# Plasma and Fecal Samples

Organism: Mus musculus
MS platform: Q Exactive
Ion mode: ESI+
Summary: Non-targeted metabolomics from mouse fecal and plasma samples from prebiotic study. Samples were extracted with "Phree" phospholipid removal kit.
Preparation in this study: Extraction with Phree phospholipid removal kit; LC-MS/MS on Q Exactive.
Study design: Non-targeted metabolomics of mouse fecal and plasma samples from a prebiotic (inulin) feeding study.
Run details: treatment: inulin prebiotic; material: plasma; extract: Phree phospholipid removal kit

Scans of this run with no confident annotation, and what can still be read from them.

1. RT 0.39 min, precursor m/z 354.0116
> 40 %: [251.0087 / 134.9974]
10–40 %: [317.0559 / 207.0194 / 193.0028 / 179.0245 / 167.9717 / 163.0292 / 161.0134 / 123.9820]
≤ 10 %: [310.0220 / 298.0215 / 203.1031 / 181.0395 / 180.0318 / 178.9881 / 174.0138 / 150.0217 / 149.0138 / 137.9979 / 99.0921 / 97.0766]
Reads as iron adduct ion (FeC9H16NO10+).

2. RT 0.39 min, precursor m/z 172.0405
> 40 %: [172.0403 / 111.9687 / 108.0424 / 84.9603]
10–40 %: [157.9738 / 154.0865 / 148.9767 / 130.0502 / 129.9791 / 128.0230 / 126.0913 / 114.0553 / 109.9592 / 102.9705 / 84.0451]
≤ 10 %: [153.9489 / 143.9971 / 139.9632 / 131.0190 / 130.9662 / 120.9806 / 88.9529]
Ion formula C5H11NNaO2S+; adduct and structure open. Another ion of the same compound would help confirm this.

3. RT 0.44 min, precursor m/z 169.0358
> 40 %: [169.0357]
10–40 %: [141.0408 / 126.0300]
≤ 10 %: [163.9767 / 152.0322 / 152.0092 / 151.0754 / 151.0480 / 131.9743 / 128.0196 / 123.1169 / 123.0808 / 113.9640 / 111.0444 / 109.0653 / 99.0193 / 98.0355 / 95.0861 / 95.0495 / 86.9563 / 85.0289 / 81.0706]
[M+H]+ of C5H4N4O3, probably Uric acid, O=c1[nH]c(=O)c2[nH]c(O)nc2[nH]1. Likely class: Imidazopyrimidines. A better scan would help confirm this.
Peak assignments: 98.0355 C3H4N3O+ (C2HNO2 lost); 99.0193 C3H3N2O2+ (C2H2N2O lost); 126.0300 C4H4N3O2+ (HNCO lost); 141.0408 C4H5N4O2+ (CO lost); 169.0357 C5H5N4O3+ precursor
Ranked candidates for C5H4N4O3 [M+H]+: Uric acid, O=c1[nH]c(=O)c2[nH]c(O)nc2[nH]1 (0.80); 2,4-dihydro-1H-pyrazolo[4,3-d]pyrimidine-3,5,7-trione, O=c1[nH]c(=O)c2[nH][nH]c(=O)c2[nH]1 (0.03); other (0.17)

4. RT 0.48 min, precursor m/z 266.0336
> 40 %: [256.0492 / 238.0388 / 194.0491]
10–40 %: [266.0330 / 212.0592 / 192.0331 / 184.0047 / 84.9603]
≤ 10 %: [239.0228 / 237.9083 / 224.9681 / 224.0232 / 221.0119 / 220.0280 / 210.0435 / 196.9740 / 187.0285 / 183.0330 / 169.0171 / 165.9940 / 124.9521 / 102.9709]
Reads as calcium adduct ion (CaC10H12NO5+).

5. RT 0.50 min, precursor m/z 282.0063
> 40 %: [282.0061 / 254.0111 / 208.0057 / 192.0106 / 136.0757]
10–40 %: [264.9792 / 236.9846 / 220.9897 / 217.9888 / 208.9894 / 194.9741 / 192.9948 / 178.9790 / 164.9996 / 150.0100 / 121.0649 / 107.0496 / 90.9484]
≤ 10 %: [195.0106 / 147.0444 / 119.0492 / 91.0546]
Reads as iron adduct ion (FeC10H12NO5+).

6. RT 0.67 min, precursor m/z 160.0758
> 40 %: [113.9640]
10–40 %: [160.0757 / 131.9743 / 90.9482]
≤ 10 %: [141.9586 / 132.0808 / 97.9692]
Ion formula C10H10NO+; adduct and structure open. A better scan would help confirm this. Much of the strong signal is not assigned to this ion.

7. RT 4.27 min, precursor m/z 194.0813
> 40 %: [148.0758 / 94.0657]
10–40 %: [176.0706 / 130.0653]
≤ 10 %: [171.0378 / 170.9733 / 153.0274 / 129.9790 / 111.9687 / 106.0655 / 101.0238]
Tentatively 4-Anilino-4-oxobutanoic acid, O=C(O)CCC(=O)Nc1ccccc1 (C10H11NO3, [M+H]+).
Peak assignments: 94.0657 C6H8N+ (C4H4O3 lost); 101.0238 C4H5O3+ (C6H7N lost); 130.0653 C9H8N+ (CH2O2 + H2O lost); 148.0758 C9H10NO+ (CH2O2 lost); 176.0706 C10H10NO2+ (H2O lost)
Ranked candidates for C10H11NO3 [M+H]+: 4-Anilino-4-oxobutanoic acid, O=C(O)CCC(=O)Nc1ccccc1 (0.55); other (0.45)

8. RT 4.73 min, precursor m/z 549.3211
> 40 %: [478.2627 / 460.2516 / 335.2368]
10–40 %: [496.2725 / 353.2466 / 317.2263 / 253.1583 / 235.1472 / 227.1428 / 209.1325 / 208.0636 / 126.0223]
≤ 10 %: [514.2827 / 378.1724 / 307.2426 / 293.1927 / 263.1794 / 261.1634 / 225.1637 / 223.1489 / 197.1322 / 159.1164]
Ion C26H49N2O8S+, likely [M+NH4]+ of C26H45NO8S; structure open. Likely class: Steroids and steroid derivatives. Another ion of the same compound would help confirm this.
Peak assignments: 126.0223 C2H8NO3S+; 159.1164 C12H15+; 197.1322 C15H17+; 208.0636 C7H14NO4S+; 223.1489 C17H19+; 225.1637 C17H21+; 227.1428 C16H19O+; 235.1472 C10H23N2O2S+; 317.2263 C16H33N2O2S+; 353.2466 C16H37N2O4S+ (C10H12O4 lost); 460.2516 C26H38NO4S+ (H11NO4 lost); 478.2627 C26H40NO5S+ (H9NO3 lost); 496.2725 C26H42NO6S+ (2 H2O + NH3 lost); 514.2827 C26H44NO7S+ (H2O + NH3 lost)

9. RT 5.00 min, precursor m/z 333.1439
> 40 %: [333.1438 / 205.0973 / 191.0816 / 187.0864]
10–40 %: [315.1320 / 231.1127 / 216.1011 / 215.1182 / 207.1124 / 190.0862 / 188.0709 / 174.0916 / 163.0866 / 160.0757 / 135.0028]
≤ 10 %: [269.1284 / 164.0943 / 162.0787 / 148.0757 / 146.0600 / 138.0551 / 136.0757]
Reads as calcium adduct ion (CaC11H25N4O5+).

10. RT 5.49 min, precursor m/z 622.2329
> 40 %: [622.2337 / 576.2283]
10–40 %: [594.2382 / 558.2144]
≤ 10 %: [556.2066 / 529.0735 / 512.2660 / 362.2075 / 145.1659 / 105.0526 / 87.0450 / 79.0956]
Neutral losses: CO to 594.2382, CH2O2 to 576.2283. Formula: undetermined. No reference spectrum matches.

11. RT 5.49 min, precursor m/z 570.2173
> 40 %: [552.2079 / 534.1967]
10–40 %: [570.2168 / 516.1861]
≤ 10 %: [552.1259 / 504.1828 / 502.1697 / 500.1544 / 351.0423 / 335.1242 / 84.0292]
Neutral losses: H2O to 552.2079, 2 H2O to 534.1967, 3 H2O to 516.1861. Formula: undetermined. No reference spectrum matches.

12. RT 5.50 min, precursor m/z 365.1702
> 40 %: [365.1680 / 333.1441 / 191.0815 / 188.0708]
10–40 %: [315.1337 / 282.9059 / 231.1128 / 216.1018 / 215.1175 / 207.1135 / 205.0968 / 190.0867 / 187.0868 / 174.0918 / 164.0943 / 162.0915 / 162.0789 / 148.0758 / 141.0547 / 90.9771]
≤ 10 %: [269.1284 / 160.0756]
Neutral losses: CH4O to 333.1441, C8H13NO5 to 162.0915. Fragments with one fitting formula: 141.0547 C7H9O3+. Formula candidates: C18H25N2O6+ (93% of fragment height). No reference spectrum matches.

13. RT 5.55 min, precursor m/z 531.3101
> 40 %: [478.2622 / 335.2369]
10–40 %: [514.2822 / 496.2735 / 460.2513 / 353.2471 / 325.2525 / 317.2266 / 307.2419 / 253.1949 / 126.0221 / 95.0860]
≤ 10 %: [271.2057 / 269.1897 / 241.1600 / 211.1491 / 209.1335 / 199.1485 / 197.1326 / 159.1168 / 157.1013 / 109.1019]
Tentatively CC(C=CC(=O)NCCS(=O)(=O)O)C1CCC2C3C(O)C(O)C4CC(O)CCC4(C)C3CCC12C (C26H43NO7S, [M+NH4]+). Likely class: Steroids and steroid derivatives.
Peak assignments: 95.0860 C7H11+; 109.1019 C8H13+; 126.0221 C2H8NO3S+; 157.1013 C12H13+; 159.1168 C12H15+; 197.1326 C15H17+; 199.1485 C15H19+; 209.1335 C16H17+; 211.1491 C16H19+; 253.1949 C19H25+; 269.1897 C19H25O+; 271.2057 C19H27O+; 325.2525 C23H33O+; 460.2513 C26H38NO4S+ (H9NO3 lost); 478.2622 C26H40NO5S+ (2 H2O + NH3 lost); 496.2735 C26H42NO6S+ (H2O + NH3 lost); 514.2822 C26H44NO7S+ (NH3 lost)
Ranked candidates for C26H43NO7S [M+NH4]+: CC(C=CC(=O)NCCS(=O)(=O)O)C1CCC2C3C(O)C(O)C4CC(O)CCC4(C)C3CCC12C (0.59); other (0.41)

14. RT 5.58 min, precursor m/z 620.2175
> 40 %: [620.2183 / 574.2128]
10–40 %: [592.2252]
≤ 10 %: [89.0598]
Tentatively CCOc1ccc(-c2ccc(CCCc3nn(-c4ccc(C(F)(F)F)cc4)c(=O)n3-c3ccccc3F)cc2)cc1CC(=O)O or a related isomer (C34H29F4N3O4, [M+H]+).
Peak assignments: 574.2128 C33H28F4N3O2+ (CH2O2 lost); 620.2183 C34H30F4N3O4+ precursor
Ranked candidates for C34H29F4N3O4 [M+H]+: CCOc1ccc(-c2ccc(CCCc3nn(-c4ccc(C(F)(F)F)cc4)c(=O)n3-c3ccccc3F)cc2)cc1CC(=O)O (0.33); CCOc1ccc(-c2ccc(CCCc3nn(-c4cccc(C(F)(F)F)c4)c(=O)n3-c3ccccc3F)cc2)cc1CC(=O)O (0.08); CCOc1ccc(-c2ccc(CCCc3nn(-c4ccccc4F)c(=O)n3-c3ccc(C(F)(F)F)cc3)cc2)cc1CC(=O)O (0.05); other (0.54)

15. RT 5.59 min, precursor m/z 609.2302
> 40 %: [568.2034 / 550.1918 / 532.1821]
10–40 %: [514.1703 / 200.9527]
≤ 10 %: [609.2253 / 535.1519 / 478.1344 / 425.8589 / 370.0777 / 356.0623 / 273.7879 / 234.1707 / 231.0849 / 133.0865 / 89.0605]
Best ion formula, uncertain: C31H38NaO11+. A better scan would help confirm this. Much of the strong signal is not assigned to this ion.

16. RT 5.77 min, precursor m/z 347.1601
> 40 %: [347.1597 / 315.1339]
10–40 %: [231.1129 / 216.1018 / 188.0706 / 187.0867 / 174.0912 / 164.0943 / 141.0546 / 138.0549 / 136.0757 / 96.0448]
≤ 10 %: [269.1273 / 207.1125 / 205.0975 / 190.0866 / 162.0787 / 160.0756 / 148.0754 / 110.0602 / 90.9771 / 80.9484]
Ion C18H23N2O5+, likely [M+H]+ of C18H22N2O5; structure open.
Peak assignments: 96.0448 C5H6NO+; 110.0602 C6H8NO+; 136.0757 C8H10NO+; 138.0549 C7H8NO2+; 141.0546 C7H9O3+; 148.0754 C9H10NO+ (C9H13NO4 lost); 160.0756 C10H10NO+ (C8H13NO4 lost); 164.0943 C9H12N2O+•; 174.0912 C11H12NO+ (C7H11NO4 lost); 187.0867 C11H11N2O+ (C7H12O4 lost); 188.0706 C11H10NO2+ (C7H13NO3 lost); 190.0866 C11H12NO2+ (C7H11NO3 lost); 205.0975 C11H13N2O2+ (C7H10O3 lost); 207.1125 C11H15N2O2+ (C7H8O3 lost); 216.1018 C13H14NO2+ (C5H9NO3 lost); 231.1129 C13H15N2O2+ (C5H8O3 lost); 315.1339 C17H19N2O4+ (CH4O lost); 347.1597 C18H23N2O5+ precursor

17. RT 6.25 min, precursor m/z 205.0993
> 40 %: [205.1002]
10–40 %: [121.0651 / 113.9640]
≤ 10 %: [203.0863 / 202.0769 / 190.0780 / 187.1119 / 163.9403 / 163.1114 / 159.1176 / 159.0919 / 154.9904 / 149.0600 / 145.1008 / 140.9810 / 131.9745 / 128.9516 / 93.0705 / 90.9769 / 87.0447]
Fragments with one fitting formula: 159.0919 C10H11N2+, 121.0651 C8H9O+, 93.0705 C7H9+. Formula: undetermined. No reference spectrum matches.

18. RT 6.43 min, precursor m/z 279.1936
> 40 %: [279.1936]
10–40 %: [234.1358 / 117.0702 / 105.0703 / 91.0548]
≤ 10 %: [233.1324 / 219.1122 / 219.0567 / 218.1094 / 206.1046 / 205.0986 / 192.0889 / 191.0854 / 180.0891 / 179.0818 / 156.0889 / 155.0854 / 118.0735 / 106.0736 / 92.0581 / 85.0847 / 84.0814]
Best ion formula, uncertain: C20H24N+. What was isolated is the M+1 isotope of that ion.

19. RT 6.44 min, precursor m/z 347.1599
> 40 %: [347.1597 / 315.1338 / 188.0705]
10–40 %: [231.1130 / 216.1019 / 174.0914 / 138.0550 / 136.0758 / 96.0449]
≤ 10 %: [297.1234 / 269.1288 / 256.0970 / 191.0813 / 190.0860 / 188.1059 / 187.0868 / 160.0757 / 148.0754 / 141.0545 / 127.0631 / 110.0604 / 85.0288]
Ion C18H23N2O5+, likely [M+H]+ of C18H22N2O5; structure open.
Peak assignments: 85.0288 C4H5O2+; 96.0449 C5H6NO+; 110.0604 C6H8NO+; 136.0758 C8H10NO+; 138.0550 C7H8NO2+; 141.0545 C7H9O3+; 148.0754 C9H10NO+ (C9H13NO4 lost); 160.0757 C10H10NO+ (C8H13NO4 lost); 174.0914 C11H12NO+ (C7H11NO4 lost); 187.0868 C11H11N2O+ (C7H12O4 lost); 188.0705 C11H10NO2+ (C7H13NO3 lost); 190.0860 C11H12NO2+ (C7H11NO3 lost); 191.0813 C10H11N2O2+ (C8H12O3 lost); 216.1019 C13H14NO2+ (C5H9NO3 lost); 231.1130 C13H15N2O2+ (C5H8O3 lost); 256.0970 C15H14NO3+ (C3H9NO2 lost); 269.1288 C16H17N2O2+ (C2H6O3 lost); 297.1234 C17H17N2O3+ (CH6O2 lost); 315.1338 C17H19N2O4+ (CH4O lost); 347.1597 C18H23N2O5+ precursor

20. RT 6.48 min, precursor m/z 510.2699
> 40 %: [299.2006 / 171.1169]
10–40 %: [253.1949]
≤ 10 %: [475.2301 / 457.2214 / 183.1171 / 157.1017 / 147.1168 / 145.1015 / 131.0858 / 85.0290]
Best ion formula, uncertain: C26H40NO9+.
Peak assignments: 145.1015 C11H13+; 157.1017 C12H13+; 171.1169 C13H15+; 183.1171 C14H15+; 253.1949 C19H25+; 299.2006 C20H27O2+

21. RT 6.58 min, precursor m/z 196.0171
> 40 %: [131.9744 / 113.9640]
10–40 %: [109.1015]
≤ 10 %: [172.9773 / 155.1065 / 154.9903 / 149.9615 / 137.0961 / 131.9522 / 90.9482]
Likely inorganic or metal-containing ion.

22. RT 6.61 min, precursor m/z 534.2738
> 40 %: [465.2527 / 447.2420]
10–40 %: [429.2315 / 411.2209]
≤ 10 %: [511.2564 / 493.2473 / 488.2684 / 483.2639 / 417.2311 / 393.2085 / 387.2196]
Formula candidates: C25H44NO9S+ (97% of fragment height). If C25H44NO9S+: main product ions: 493.2473 C23H41O9S+, 488.2684 C24H42NO7S+, 465.2527 C22H41O8S+, 447.2420 C22H39O7S+, 429.2315 C22H37O6S+, 411.2209 C22H35O5S+, 393.2085 C22H33O4S+. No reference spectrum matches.
